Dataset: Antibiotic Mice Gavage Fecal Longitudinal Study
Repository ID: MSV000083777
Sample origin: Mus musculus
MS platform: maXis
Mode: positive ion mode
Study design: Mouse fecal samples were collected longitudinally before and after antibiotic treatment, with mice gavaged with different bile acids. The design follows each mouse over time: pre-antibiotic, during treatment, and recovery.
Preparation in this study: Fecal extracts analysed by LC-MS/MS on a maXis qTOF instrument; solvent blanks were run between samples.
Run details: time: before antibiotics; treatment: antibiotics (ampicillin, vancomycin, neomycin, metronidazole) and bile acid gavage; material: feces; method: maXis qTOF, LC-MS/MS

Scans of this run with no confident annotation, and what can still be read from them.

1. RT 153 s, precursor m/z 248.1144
202.0727 999 C9H8N5O+
214.0713 437 C10H8N5O+
215.0793 422 C10H9N5O+•
230.1039 361 C11H12N5O+
217.0952 292 C10H11N5O+•
216.0844 259
203.0761 234
187.0882 93
189.1045 89
248.1143 84 C11H14N5O2+ (precursor)
186.0756 77
148.0587 54
188.0578 48
94.0408 45
218.0995 45
189.0677 43
96.0687 41
217.0602 40
ID: Ion C11H14N5O2+, likely [M+H]+ of C11H13N5O2; structure open. Confidence 0.72.
Possible structures for C11H13N5O2 [M+H]+ (probability): 17% CC(CO)c1cn2c3nc[nH]c3c(=O)n(C)c2n1 (in silico); 83% something else

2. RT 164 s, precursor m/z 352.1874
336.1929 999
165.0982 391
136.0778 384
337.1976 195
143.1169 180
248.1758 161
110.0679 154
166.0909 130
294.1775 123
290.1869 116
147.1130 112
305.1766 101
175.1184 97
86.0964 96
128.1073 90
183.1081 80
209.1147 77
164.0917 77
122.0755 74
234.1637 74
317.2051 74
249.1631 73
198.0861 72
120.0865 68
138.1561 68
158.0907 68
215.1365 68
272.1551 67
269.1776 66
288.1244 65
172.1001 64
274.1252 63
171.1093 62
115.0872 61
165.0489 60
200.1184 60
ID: Small ions: 128.1073 C7H14NO+, 115.0872 C5H11N2O+, 86.0964 C5H12N+.

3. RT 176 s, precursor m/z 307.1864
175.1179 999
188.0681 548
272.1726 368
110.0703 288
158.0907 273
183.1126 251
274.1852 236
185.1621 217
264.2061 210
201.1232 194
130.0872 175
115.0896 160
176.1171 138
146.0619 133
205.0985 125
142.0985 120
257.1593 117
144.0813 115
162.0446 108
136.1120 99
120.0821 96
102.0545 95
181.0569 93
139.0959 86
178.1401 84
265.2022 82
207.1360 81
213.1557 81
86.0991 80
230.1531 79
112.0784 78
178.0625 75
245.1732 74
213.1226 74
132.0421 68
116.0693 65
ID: Small ions: 144.0813 C10H10N+, 102.0545 C4H8NO2+.

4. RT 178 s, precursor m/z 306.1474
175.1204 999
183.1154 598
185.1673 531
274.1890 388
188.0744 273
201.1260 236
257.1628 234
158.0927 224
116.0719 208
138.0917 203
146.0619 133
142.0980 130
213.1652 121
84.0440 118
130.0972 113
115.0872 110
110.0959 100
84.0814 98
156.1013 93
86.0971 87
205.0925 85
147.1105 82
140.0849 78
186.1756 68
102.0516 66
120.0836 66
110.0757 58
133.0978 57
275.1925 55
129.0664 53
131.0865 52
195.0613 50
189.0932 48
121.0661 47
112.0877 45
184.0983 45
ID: Small ions: 138.0917 C8H12NO+, 115.0872 C5H11N2O+, 110.0959 C7H12N+, 86.0971 C5H12N+, 84.0814 C5H10N+, 84.0440 C4H6NO+.

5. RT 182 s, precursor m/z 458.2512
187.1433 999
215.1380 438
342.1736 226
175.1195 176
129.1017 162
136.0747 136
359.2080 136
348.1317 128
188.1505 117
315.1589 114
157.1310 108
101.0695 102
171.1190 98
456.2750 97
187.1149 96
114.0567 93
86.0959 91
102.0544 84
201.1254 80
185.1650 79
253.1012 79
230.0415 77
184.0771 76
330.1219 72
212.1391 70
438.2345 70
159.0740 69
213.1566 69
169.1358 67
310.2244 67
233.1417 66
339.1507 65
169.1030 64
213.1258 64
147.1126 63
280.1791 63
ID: Small ions: 147.1126 C6H15N2O2+, 102.0544 C4H8NO2+, 86.0959 C5H12N+.

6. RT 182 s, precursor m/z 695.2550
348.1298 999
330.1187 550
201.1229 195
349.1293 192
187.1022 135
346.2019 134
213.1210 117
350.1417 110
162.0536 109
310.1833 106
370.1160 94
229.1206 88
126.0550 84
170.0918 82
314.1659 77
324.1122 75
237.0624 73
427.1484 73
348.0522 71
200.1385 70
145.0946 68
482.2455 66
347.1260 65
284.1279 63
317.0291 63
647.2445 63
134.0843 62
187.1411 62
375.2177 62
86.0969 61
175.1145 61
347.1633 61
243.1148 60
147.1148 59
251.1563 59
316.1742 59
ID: The ion at 348.1298 would be the monomer if this is a proton-bound dimer. Small ions: 170.0918 C7H12N3O2+, 86.0969 C5H12N+.

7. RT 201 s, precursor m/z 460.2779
201.1234 999 C9H17N2O3+
229.1193 615 C10H17N2O4+
175.1066 606 C7H15N2O3+
86.0966 470 C5H12N+
130.0871 469
135.1181 428
215.1423 365 C15H19O+
187.1450 341 C9H19N2O2+
248.1605 300 C10H22N3O4+
211.1333 251 C12H19O3+
129.1031 235
185.0943 226 C11H11N3+•
357.2146 220
136.0756 216 C8H10NO+
231.1721 207 C14H21N3+•
203.0992 180
458.2591 179
157.0933 169
185.1661 144
249.1659 136
244.1334 133 C15H18NO2+
147.1186 131
173.0902 126
183.1122 123 C9H15N2O2+
227.1207 113
243.1312 107 C9H17N5O3+•
155.0753 106
193.1266 104
296.1989 102
182.0784 99
213.1555 96
226.0813 96 C9H12N3O4+
84.0388 95
197.1200 93
202.1245 92
267.1213 92 C14H19O5+
ID: Ion formula probably C20H38N5O7+. This spectrum alone may not be enough to confirm it. Confidence 0.64.

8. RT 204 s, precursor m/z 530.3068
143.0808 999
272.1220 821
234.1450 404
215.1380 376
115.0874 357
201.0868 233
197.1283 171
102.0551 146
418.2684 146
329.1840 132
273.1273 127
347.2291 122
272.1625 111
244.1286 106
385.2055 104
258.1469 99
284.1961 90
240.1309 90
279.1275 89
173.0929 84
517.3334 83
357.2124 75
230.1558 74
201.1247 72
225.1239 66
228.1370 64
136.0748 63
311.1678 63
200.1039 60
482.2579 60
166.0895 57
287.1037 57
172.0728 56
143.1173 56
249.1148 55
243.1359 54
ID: Small ions: 143.0808 C6H11N2O2+, 115.0874 C5H11N2O+, 102.0551 C4H8NO2+.

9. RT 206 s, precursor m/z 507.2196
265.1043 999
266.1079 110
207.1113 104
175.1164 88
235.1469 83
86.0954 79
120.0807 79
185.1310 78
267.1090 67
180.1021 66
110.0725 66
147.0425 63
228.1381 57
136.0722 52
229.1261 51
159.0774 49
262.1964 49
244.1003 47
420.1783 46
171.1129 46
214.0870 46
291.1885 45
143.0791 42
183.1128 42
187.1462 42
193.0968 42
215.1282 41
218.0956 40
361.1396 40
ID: Small ions: 120.0807 C8H10N+, 86.0954 C5H12N+.

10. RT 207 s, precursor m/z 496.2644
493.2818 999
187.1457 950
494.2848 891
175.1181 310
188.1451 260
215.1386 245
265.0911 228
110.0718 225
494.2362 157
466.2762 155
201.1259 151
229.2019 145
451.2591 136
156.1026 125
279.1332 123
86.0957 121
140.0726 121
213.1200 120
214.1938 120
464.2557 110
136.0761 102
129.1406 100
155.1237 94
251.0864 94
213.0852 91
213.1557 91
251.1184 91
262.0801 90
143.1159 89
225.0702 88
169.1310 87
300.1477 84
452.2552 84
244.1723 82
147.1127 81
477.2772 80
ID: Small ions: 156.1026 C8H14NO2+, 136.0761 C8H10NO+, 86.0957 C5H12N+.

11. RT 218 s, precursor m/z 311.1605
120.0812 999 C8H10N+
187.1429 172 C9H19N2O2+
116.0693 109
121.0899 107
163.1125 102 C11H15O+
211.1432 101 C11H19N2O2+
166.0882 95
139.0531 95 C11H7+
110.0727 94
181.1592 76 C12H21O+
205.0894 75
220.0727 75
103.0342 74
152.0857 74
282.1556 74
111.0463 74
95.0175 72
212.1283 72 C11H18NO3+
183.1414 71
98.0615 69
189.0696 69
197.1280 69 C10H17N2O2+
159.1181 67
123.0804 67 C8H11O+
200.0903 66 C9H14NO4+
162.0473 64
132.0854 62
251.0803 62
105.0725 61
223.1410 61
97.0603 60
143.0893 60
207.1129 60 C11H15N2O2+
136.9377 60
144.1004 60
95.0841 59
ID: Ion formula probably C15H23N2O5+. A better scan would help confirm this. Confidence 0.73.

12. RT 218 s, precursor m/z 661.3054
661.3057 999 C30H46N4NaO11+ (precursor)
497.2313 172 C21H36N3NaO9+•
499.2523 154 C24H36N4NaO6+
453.2079 135
498.2469 134
185.1621 132
229.1192 127
617.2698 125 C29H42N2NaO11+
197.1302 124
147.1102 122
455.2277 110
564.2469 102
110.0703 98 C5H8N3+
201.1237 97
202.1065 94 C9H16NO4+
212.1245 91
541.2887 91
116.0678 89
414.1503 82
228.1319 80 C8H19N3NaO3+
643.2935 79 C30H44N4NaO10+
230.0658 78 C9H12NO6+
424.1953 78
327.1911 75
514.2083 75 C27H32NO9+
112.1118 75 C7H14N+
284.1886 73 C18H24N2O+•
177.0502 72 C5H9N2O5+
367.1606 70
306.1397 70
356.1506 70
187.1460 69
207.1119 68 C11H15N2O2+
451.1416 67 C17H24N4NaO9+
191.1053 66
213.1223 65 C10H17N2O3+
ID: Ion C30H46N4NaO11+, likely [M+Na]+ of C30H46N4O11; structure open. Another ion of the same compound would help confirm this. Confidence 0.75.

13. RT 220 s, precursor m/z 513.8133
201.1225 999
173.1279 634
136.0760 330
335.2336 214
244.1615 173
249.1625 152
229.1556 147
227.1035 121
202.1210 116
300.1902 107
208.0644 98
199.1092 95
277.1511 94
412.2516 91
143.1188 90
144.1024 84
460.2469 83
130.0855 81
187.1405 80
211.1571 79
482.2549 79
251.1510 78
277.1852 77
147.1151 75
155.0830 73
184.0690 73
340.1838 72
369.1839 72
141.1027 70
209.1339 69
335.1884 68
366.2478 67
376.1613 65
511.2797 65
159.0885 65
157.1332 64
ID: Small ions: 144.1024 C7H14NO2+, 141.1027 C7H13N2O+, 136.0760 C8H10NO+.

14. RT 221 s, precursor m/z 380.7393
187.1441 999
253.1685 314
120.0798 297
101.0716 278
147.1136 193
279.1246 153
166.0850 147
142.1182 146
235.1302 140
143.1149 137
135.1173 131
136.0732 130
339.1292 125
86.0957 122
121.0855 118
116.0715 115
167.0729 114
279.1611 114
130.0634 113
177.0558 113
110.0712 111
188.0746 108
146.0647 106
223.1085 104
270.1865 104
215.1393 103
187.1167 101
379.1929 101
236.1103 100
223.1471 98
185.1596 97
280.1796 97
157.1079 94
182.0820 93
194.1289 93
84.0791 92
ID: Small ions: 157.1079 C6H13N4O+, 135.1173 C10H15+, 120.0798 C8H10N+, 101.0716 C4H9N2O+, 86.0957 C5H12N+.

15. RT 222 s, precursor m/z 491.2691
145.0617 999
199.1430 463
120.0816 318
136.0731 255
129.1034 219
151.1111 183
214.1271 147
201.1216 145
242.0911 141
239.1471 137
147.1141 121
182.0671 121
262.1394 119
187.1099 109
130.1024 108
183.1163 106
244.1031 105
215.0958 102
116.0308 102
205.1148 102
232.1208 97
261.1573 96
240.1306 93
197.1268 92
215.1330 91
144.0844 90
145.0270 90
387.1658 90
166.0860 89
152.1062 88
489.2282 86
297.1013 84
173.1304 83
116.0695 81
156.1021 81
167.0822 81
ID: Small ions: 156.1021 C8H14NO2+, 116.0695 C5H10NO2+.

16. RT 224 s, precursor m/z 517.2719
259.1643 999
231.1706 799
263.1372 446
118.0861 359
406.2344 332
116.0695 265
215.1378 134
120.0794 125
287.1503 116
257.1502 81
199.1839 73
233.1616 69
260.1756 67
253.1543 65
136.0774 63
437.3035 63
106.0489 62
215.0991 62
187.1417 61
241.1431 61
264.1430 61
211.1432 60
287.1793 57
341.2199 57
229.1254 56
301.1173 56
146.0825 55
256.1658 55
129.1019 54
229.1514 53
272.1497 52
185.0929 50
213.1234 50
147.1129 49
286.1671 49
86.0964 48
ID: Small ions: 118.0861 C5H12NO2+, 116.0695 C5H10NO2+, 106.0489 C3H8NO3+.
